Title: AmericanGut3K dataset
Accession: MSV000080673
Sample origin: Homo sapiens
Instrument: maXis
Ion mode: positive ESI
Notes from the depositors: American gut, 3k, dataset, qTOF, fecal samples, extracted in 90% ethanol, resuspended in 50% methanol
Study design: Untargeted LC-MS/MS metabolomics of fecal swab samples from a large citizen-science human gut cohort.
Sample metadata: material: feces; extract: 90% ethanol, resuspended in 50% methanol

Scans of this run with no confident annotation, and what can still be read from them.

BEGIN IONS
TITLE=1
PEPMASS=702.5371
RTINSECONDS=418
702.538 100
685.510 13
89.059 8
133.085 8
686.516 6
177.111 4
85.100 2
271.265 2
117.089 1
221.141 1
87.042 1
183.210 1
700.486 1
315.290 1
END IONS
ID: [M+NH4]+ of C35H72O12; a weak lead is CCCCCCCCCCCCCOCCOCCOCCOCCOCCOCCOCCOCCOCCOCCOCCO or something close to it. Class: Organooxygen compounds.
Fragment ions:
- m/z 85.100 C6H13+
- m/z 89.059 C4H9O2+
- m/z 133.085 C6H13O3+
- m/z 177.111 C8H17O4+
- m/z 183.210 C13H27+
- m/z 315.290 C19H39O3+
- m/z 685.510 C35H73O12+
- m/z 702.538 C35H76NO12+ precursor
Chance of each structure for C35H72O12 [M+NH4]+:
- CCCCCCCCCCCCCOCCOCCOCCOCCOCCOCCOCCOCCOCCOCCOCCO 41%
- CC(C)CCCCCCCCCCOCCOCCOCCOCCOCCOCCOCCOCCOCCOCCOCCO 7%
- other 52%

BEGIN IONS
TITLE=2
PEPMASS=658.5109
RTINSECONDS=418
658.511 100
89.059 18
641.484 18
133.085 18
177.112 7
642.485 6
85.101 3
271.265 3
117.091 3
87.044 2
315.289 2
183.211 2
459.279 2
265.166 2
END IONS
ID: [M+NH4]+ of C33H68O11; a weak lead is C13-Alcohol-10-ethoxylate, CCCCCCCCCCCCCOCCOCCOCCOCCOCCOCCOCCOCCOCCOCCO or something close to it. Class: Organooxygen compounds.
Fragment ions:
- m/z 85.101 C6H13+
- m/z 87.044 C4H7O2+
- m/z 89.059 C4H9O2+
- m/z 117.091 C6H13O2+
- m/z 133.085 C6H13O3+
- m/z 177.112 C8H17O4+
- m/z 183.211 C13H27+
- m/z 265.166 C12H25O6+
- m/z 315.289 C19H39O3+
- m/z 459.279 C20H43O11+
- m/z 641.484 C33H69O11+
- m/z 658.511 C33H72NO11+ precursor
Chance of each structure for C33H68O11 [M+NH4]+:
- C13-Alcohol-10-ethoxylate, CCCCCCCCCCCCCOCCOCCOCCOCCOCCOCCOCCOCCOCCOCCO 40%
- CC(C)CCCCCCCCCCOCCOCCOCCOCCOCCOCCOCCOCCOCCOCCO 7%
- other 53%

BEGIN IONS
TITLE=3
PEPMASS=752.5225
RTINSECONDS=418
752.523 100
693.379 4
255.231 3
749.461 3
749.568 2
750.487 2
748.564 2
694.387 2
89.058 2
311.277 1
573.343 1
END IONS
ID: Best ion formula, uncertain: C42H75NO8P+. This scan alone may not settle the call.
